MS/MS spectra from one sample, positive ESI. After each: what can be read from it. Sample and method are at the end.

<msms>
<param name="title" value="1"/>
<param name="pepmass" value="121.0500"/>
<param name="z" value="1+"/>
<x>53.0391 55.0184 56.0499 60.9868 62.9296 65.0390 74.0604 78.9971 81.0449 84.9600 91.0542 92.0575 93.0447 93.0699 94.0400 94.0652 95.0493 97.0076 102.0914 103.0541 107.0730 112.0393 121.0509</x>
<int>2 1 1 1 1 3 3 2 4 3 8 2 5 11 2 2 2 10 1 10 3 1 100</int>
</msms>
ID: Losses from the precursor: HCN to 94.0400. Small ions: 94.0400 C4H4N3+, 93.0447 C5H5N2+, 56.0499 C3H6N+, 55.0184 C3H3O+, 53.0391 C4H5+. Retention time: 22 s.

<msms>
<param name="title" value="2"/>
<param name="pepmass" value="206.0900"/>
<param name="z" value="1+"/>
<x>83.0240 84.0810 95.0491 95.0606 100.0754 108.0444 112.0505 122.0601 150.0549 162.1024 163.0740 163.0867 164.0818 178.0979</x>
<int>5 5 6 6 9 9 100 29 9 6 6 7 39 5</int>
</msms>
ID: Small ions: 122.0601 C7H8NO+, 112.0505 C4H6N3O+, 108.0444 C6H6NO+, 100.0754 C5H10NO+, 95.0606 C5H7N2+, 95.0491 C6H7O+, 83.0240 C3H3N2O+. Retention time: 25 s.

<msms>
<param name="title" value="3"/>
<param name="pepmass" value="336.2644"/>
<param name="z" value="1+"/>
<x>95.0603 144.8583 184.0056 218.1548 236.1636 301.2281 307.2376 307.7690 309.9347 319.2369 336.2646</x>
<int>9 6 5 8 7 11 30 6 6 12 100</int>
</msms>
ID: C19H34N3O2+; most likely C19H33N3O2 as [M+H]+. No structure assigned. (p = 0.70). Retention time: 200 s.
Fragment ions: 95.0603 C5H7N2+ | 218.1548 C14H20NO+ (loss of C5H14N2O) | 236.1636 C14H22NO2+ (loss of C5H12N2) | 301.2281 C19H29N2O+ (loss of H2O + NH3) | 307.2376 C18H31N2O2+ (loss of CH3N) | 319.2369 C19H31N2O2+ (loss of NH3) | 336.2646 C19H34N3O2+ (precursor)

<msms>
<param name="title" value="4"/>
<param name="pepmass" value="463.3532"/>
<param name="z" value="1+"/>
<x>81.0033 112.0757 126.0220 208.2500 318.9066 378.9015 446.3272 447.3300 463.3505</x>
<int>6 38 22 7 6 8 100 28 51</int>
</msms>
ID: Best ion formula, uncertain: C27H47N2O4+. (p = 0.82). Retention time: 224 s.
Fragment ions: 112.0757 C6H10NO+ | 446.3272 C27H44NO4+ (loss of NH3) | 463.3505 C27H47N2O4+ (precursor)

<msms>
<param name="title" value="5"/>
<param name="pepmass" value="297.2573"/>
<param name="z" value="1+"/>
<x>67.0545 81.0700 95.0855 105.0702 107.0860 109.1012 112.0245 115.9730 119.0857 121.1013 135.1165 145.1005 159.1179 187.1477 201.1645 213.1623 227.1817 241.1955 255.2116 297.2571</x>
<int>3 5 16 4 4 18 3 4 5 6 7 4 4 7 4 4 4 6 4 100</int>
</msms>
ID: Best ion formula, uncertain: C22H33+. (p = 0.74). Retention time: 349 s.
Fragment ions: 67.0545 C5H7+ | 81.0700 C6H9+ | 95.0855 C7H11+ | 105.0702 C8H9+ (loss of C14H24) | 107.0860 C8H11+ (loss of C14H22) | 109.1012 C8H13+ (loss of C14H20) | 119.0857 C9H11+ (loss of C13H22) | 121.1013 C9H13+ (loss of C13H20) | 135.1165 C10H15+ (loss of C12H18) | 145.1005 C11H13+ (loss of C11H20) | 187.1477 C14H19+ (loss of C8H14) | 201.1645 C15H21+ (loss of C7H12) | 241.1955 C18H25+ (loss of C4H8) | 255.2116 C19H27+ (loss of C3H6) | 297.2571 C22H33+ (precursor)

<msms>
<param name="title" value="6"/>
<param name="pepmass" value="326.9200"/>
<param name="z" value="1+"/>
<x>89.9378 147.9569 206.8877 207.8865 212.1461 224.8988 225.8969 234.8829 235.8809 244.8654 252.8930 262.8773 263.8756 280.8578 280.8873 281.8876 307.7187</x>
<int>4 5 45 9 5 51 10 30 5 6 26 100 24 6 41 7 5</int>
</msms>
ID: Reads as inorganic or metal-containing ion. (p = 0.80). Retention time: 721 s.

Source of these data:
Organism or sample type: Rattus norvegicus
Mass spectrometer: Q Exactive
Preparation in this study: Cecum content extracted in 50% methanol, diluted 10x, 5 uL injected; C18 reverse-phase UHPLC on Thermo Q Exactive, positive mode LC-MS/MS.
Extract: 50% MeOH
Material: cecum
Setting: site MI
Method: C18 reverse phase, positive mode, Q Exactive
Title: CMI - SEED - Cecum Metabolomics
Accession: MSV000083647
